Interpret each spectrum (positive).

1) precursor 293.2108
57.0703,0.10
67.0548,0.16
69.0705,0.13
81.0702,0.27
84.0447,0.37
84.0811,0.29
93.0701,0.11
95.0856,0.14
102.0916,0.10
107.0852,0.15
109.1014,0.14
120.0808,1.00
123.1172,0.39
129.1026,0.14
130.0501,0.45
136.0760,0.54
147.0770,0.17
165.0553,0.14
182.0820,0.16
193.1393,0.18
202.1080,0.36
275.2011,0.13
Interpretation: Neutral losses: H2O to 275.2011. Fragments with one fitting formula: 123.1172 C9H15+, 84.0811 C5H10N+, 84.0447 C4H6NO+, 81.0702 C6H9+, 67.0548 C5H7+. Possible markers: 84.0811 (lysine or pipecolate immonium), 84.0447 (glutamate or glutamine fragment). No formula scored well. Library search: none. RT 32 s.

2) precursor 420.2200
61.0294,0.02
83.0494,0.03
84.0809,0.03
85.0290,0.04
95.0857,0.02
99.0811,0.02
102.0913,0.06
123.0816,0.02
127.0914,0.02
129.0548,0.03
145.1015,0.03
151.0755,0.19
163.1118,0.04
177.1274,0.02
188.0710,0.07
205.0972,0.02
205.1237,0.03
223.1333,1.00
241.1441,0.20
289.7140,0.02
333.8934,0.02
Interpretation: Peaks explained: 241.1441 C13H21O4+, 223.1333 C13H19O3+. C19H34NO9+; most likely C19H30O9 as [M+NH4]+. No structure assigned. RT 64 s.

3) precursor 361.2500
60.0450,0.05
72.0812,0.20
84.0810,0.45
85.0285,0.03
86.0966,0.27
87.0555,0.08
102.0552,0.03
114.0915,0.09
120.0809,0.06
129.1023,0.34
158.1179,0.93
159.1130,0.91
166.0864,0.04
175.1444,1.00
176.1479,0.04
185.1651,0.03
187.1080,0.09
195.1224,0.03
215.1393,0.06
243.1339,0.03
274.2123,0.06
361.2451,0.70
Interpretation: Fragments with one fitting formula: 120.0809 C8H10N+, 87.0555 C3H7N2O+, 86.0966 C5H12N+, 84.0810 C5H10N+, 72.0812 C4H10N+. Possible markers: 86.0966 (leucine or isoleucine immonium), 84.0810 (lysine or pipecolate immonium). Ranked ion formulas (unconfirmed): C21H33N2O3+ (score 0.18, explains 90%). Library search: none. RT 35 s.

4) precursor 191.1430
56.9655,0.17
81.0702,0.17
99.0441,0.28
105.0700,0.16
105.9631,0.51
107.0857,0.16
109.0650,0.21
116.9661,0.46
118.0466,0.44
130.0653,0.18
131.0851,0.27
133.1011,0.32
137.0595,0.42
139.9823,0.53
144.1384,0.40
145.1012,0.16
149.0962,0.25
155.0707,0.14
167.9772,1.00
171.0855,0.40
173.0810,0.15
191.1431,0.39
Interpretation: Neutral losses: C3H6 to 149.0962, C2H6O to 145.1012. Composition C13H19O+; not identified further. This scan alone may not settle the call. Much of the strong signal is not assigned to this ion. RT 50 s.

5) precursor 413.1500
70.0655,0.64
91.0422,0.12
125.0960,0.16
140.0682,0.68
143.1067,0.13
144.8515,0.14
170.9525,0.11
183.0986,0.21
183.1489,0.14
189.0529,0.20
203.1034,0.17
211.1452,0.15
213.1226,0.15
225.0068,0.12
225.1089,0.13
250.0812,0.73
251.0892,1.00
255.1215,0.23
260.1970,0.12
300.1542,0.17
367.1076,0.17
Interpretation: Neutral losses: C2H6O to 367.1076. Fragments with one fitting formula: 70.0655 C4H8N+. Possible markers: 70.0655 (proline immonium). No formula scored well. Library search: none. RT 56 s.

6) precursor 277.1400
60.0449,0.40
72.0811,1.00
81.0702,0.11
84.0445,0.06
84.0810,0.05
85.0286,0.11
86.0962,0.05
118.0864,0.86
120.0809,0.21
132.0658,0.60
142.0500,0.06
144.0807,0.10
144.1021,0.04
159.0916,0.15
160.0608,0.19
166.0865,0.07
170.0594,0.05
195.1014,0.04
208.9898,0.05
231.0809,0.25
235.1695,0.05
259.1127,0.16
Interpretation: Fragments: 132.0658 C5H10NO3+, 118.0864 C5H12NO2+, 72.0811 C4H10N+, 60.0449 C2H6NO+. C11H21N2O6+; most likely C11H20N2O6 as [M+H]+. No structure assigned. Likely class: Carboxylic acids and derivatives. RT 59 s.

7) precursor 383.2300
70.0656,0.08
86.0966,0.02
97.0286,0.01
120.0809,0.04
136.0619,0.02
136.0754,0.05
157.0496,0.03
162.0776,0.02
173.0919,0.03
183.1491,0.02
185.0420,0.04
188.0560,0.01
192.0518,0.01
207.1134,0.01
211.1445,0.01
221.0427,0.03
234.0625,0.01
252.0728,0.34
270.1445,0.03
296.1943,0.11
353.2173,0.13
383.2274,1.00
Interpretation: Fragments with one fitting formula: 173.0919 C7H13N2O3+, 120.0809 C8H10N+, 86.0966 C5H12N+, 70.0656 C4H8N+. Possible markers: 70.0656 (proline immonium). No formula scored well. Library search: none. RT 38 s.

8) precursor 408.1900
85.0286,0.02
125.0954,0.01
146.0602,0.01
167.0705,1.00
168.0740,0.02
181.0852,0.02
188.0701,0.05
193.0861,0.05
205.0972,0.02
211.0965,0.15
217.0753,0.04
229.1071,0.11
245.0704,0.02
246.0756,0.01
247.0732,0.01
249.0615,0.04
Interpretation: Fragments: 229.1071 C11H17O5+, 211.0965 C11H15O4+, 193.0861 C11H13O3+, 167.0705 C9H11O3+. Tentatively COc1cc(CC(O)CO)cc(OC)c1OC1OC(CO)C(O)C(O)C1O or a related isomer (C17H26O10, [M+NH4]+). RT 57 s.
Ranked candidates for C17H26O10 [M+NH4]+: COc1cc(CC(O)CO)cc(OC)c1OC1OC(CO)C(O)C(O)C1O 0.52; Todatriol glucoside, COc1cc(CC(O)COC2OC(CO)C(O)C(O)C2O)cc(O)c1OC 0.10; COc1cc(CC(O)COC2OC(CO)C(O)C(O)C2O)cc(OC)c1O 0.06; something else 0.32

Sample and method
Species: Homo sapiens
Acquired on: Q Exactive
Preparation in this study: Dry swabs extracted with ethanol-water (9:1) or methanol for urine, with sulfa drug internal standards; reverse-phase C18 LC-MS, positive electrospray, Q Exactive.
Sample: method: C18 positive ESI, Q Exactive; clinical group: healthy; material: vagina; extract: ethanol-water (9:1)
Dataset: Amerindians UrbanizationGradient
Repository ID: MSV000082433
